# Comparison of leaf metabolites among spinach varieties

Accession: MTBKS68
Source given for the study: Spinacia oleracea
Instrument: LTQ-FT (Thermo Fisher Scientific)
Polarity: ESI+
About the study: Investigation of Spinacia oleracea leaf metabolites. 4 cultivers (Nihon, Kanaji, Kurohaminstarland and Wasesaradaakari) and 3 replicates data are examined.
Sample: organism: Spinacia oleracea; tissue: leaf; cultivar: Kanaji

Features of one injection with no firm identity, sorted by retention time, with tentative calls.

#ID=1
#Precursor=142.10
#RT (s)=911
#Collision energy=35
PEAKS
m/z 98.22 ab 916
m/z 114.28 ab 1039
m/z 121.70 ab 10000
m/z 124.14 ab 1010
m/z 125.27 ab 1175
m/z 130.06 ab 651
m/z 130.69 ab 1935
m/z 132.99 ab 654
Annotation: Best ion formula, uncertain: C6H12N3O+. The call may need more than this one scan.

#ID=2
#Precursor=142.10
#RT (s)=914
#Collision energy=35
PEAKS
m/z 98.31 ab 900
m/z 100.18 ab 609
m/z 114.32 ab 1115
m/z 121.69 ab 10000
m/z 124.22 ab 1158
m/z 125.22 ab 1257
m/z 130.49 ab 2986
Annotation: Best ion formula, uncertain: C6H12N3O+. The call may need more than this one scan.

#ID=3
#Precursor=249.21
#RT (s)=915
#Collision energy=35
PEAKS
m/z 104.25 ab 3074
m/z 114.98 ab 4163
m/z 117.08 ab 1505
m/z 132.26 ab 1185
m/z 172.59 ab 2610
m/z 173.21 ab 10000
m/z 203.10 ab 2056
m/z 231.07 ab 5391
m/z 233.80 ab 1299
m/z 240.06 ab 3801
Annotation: Best ion formula, uncertain: C13H29O4+. The call may need more than this one scan.

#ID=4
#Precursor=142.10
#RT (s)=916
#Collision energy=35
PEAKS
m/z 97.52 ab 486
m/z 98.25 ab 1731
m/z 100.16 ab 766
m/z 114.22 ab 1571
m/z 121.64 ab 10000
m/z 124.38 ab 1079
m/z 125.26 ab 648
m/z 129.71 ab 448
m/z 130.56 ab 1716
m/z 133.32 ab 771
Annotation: Best ion formula, uncertain: C6H12N3O+. The call may need more than this one scan.

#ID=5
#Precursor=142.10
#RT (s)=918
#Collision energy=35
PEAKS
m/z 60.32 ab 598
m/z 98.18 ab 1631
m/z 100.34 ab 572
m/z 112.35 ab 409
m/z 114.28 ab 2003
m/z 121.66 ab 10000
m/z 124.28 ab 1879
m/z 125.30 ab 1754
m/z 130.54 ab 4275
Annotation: Best ion formula, uncertain: C6H12N3O+. The call may need more than this one scan. The spectrum may be mixed.

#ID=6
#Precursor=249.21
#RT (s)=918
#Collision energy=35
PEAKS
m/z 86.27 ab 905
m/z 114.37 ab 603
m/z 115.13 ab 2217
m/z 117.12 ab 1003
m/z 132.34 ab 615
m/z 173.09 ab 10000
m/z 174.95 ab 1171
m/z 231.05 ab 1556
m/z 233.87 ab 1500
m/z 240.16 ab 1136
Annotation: Best ion formula, uncertain: C13H29O4+. The call may need more than this one scan.

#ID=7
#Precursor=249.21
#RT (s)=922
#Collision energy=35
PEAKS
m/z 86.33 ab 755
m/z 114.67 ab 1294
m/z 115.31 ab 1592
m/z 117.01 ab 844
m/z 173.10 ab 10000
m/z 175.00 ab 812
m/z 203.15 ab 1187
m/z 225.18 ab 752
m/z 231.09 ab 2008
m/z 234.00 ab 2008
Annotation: Best ion formula, uncertain: C13H29O4+. The call may need more than this one scan.

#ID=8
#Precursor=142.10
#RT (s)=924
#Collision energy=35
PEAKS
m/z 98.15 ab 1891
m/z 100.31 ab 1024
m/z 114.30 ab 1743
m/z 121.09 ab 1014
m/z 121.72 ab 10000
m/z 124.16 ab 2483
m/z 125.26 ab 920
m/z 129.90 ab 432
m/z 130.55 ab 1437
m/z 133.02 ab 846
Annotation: Best ion formula, uncertain: C6H12N3O+. The call may need more than this one scan.
